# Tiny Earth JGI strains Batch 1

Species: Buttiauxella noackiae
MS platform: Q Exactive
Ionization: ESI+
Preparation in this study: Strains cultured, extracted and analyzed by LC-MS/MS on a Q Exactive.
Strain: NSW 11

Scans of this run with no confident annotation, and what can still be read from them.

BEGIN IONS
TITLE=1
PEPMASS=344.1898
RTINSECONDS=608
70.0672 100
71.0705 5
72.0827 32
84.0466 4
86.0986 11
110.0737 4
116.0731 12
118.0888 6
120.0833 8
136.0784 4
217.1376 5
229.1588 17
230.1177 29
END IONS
Tentative composition C17H30NO4S+. This spectrum alone may not be enough to confirm it. Some main peaks are unassigned, so the spectrum may be mixed.

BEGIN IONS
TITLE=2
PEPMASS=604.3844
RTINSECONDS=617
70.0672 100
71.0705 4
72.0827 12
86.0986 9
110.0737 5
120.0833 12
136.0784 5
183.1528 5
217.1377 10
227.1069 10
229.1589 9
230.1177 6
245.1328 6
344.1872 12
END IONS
Ion formula C34H54NO8+; adduct and structure open. This scan alone may not settle the call. Some main peaks are unassigned, so the spectrum may be mixed.

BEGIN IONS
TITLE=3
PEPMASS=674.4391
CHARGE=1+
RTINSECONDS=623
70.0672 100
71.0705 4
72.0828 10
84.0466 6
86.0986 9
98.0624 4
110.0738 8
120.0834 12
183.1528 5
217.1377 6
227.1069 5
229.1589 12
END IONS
Tentative composition C37H60N3O8+. Some main peaks are unassigned, so the spectrum may be mixed.

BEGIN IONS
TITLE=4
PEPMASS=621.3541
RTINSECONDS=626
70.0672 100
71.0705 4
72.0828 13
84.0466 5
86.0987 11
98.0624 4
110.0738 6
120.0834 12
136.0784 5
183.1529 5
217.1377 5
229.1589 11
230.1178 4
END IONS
Tentative composition C27H59O11P2+. This spectrum alone may not be enough to confirm it. Some main peaks are unassigned, so the spectrum may be mixed.

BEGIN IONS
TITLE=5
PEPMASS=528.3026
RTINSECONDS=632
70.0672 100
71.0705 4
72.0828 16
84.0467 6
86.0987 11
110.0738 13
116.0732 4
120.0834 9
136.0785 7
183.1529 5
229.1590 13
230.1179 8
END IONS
Tentative composition C24H42N5O8+. This spectrum alone may not be enough to confirm it. Some main peaks are unassigned, so the spectrum may be mixed.

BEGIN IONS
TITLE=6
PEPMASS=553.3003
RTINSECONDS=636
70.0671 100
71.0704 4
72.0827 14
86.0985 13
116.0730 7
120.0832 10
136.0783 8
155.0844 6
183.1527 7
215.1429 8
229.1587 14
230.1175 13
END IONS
Tentative composition C25H41N6O8+. This spectrum alone may not be enough to confirm it. Some main peaks are unassigned, so the spectrum may be mixed.

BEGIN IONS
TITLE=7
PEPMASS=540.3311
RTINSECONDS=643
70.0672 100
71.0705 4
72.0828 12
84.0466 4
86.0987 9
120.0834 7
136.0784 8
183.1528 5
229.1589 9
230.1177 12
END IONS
Tentative composition C28H42N7O4+. Some main peaks are unassigned, so the spectrum may be mixed.

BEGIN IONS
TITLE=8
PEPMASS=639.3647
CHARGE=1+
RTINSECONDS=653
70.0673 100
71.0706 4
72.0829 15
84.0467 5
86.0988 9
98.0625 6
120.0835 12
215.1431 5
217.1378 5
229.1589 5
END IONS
Tentative composition C30H49N6O9+. The selected precursor is its M+2 isotope peak.

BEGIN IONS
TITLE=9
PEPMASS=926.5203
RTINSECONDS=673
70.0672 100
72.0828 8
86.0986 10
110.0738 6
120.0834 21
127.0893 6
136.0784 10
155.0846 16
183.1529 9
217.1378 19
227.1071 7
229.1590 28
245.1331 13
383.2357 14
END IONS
Tentative composition C42H72N9O14+. This ion alone may not settle the call. Some main peaks are unassigned, so the spectrum may be mixed.

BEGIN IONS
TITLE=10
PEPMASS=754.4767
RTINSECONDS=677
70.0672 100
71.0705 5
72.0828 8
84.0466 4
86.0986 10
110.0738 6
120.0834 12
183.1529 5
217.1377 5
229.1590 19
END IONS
Tentative composition C41H64N5O8+. Some main peaks are unassigned, so the spectrum may be mixed.

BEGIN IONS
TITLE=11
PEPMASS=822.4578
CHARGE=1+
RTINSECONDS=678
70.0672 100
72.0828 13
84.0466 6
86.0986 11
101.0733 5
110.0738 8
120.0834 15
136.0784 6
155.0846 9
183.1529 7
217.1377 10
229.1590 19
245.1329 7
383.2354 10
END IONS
Tentative composition C46H60N7O7+. Some main peaks are unassigned, so the spectrum may be mixed.

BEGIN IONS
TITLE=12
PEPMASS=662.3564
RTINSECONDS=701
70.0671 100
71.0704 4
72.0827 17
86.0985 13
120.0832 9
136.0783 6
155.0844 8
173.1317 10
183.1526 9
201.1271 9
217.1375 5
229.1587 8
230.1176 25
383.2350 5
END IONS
Tentative composition C36H48N5O7+. Some main peaks are unassigned, so the spectrum may be mixed.

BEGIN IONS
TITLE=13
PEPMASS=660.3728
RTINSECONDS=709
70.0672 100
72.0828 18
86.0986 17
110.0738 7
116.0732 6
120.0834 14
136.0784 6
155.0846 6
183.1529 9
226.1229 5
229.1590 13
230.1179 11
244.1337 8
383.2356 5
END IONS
Tentative composition C32H50N7O8+. This spectrum alone may not be enough to confirm it. Some main peaks are unassigned, so the spectrum may be mixed.

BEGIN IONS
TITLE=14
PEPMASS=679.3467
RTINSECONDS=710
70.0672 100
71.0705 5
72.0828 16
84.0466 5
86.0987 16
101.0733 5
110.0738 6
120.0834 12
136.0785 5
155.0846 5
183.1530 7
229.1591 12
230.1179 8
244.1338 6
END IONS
C35H47N6O8+; most likely C35H46N6O8 as [M+H]+. No structure assigned. Some main peaks are unassigned, so the spectrum may be mixed.

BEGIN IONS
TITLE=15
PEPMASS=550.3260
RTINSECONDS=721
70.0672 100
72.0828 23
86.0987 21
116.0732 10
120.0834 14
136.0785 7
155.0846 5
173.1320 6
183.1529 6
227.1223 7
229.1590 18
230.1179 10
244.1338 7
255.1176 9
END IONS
Tentative composition C27H44N5O7+. This spectrum alone may not be enough to confirm it. Some main peaks are unassigned, so the spectrum may be mixed.

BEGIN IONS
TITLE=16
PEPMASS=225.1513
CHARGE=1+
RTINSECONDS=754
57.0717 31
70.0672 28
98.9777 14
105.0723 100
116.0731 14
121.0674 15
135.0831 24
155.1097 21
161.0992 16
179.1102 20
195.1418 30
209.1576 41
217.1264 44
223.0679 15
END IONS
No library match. No formula scored well. Precursor loses CH2O to 195.1418, C2H6O to 179.1102.

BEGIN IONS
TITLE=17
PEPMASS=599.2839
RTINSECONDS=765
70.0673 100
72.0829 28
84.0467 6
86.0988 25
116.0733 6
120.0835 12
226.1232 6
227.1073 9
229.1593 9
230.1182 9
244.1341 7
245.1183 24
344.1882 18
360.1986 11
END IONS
Tentative composition C29H39N6O8+. Some main peaks are unassigned, so the spectrum may be mixed.

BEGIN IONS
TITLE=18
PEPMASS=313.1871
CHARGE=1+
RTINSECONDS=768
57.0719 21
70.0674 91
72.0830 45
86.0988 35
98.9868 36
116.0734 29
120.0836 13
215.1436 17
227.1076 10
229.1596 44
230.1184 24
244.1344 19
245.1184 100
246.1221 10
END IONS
Tentative composition C13H29O8+. This spectrum alone may not be enough to confirm it. Some main peaks are unassigned, so the spectrum may be mixed.

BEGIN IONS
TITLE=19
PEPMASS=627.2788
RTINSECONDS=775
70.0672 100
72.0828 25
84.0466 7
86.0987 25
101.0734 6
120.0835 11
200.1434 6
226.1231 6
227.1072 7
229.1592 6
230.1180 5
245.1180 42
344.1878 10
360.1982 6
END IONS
Tentative composition C30H39N6O9+. Some main peaks are unassigned, so the spectrum may be mixed.

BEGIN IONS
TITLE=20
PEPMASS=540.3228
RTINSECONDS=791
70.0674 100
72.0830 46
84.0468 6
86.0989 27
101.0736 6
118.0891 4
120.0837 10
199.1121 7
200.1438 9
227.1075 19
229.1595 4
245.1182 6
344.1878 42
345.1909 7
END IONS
Tentative composition C26H46N5O5S+. Some main peaks are unassigned, so the spectrum may be mixed.

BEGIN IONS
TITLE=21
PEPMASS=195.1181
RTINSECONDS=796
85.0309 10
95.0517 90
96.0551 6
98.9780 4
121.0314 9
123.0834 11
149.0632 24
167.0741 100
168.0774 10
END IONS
Tentative composition C15H15+. Possibly formed in the source. Some main peaks are unassigned, so the spectrum may be mixed.

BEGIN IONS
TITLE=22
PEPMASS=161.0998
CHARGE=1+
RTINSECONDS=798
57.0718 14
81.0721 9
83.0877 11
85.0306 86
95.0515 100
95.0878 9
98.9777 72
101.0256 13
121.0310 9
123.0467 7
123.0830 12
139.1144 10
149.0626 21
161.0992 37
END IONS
Tentative composition C8H17OS+. Some main peaks are unassigned, so the spectrum may be mixed.

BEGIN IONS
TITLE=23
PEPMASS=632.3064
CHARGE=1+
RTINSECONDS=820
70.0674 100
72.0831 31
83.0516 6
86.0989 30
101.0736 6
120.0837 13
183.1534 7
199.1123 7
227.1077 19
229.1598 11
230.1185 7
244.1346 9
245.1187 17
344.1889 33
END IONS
Tentative composition C26H46N7O9S+. This spectrum alone may not be enough to confirm it. Some main peaks are unassigned, so the spectrum may be mixed.

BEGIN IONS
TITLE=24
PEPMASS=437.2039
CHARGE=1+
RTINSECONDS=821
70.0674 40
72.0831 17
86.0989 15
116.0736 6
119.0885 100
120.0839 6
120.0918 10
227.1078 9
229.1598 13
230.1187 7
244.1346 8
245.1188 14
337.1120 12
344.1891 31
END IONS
Tentative composition C20H29N4O7+. This spectrum alone may not be enough to confirm it. Some main peaks are unassigned, so the spectrum may be mixed.

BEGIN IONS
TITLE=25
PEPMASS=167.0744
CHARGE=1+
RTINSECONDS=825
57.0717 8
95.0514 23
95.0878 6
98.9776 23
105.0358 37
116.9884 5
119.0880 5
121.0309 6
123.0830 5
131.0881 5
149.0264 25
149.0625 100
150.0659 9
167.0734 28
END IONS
Tentative composition C6H15O3S+. This spectrum alone may not be enough to confirm it.

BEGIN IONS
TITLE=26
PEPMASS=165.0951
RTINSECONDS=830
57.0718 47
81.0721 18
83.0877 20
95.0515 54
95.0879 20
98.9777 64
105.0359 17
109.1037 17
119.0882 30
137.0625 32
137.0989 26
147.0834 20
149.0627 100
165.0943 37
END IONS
Tentative composition C7H17O2S+. This spectrum alone may not be enough to confirm it.

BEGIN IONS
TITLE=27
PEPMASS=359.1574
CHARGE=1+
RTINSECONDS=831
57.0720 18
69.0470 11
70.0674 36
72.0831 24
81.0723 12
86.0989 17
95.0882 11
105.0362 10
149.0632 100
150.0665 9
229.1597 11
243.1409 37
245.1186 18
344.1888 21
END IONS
Tentative composition C14H23N4O7+. This spectrum alone may not be enough to confirm it. Some main peaks are unassigned, so the spectrum may be mixed.

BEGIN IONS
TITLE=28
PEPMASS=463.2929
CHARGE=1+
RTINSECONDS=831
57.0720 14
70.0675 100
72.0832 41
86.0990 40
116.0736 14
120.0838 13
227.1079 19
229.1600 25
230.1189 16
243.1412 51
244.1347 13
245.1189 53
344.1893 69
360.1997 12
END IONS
Tentative composition C24H39N4O5+. Some main peaks are unassigned, so the spectrum may be mixed.

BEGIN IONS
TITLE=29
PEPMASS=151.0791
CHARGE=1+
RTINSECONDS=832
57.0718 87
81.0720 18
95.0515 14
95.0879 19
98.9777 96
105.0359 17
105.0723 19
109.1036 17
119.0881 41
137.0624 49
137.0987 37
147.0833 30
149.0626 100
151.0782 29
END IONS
Tentative composition C6H15O2S+. This spectrum alone may not be enough to confirm it. Some main peaks are unassigned, so the spectrum may be mixed.
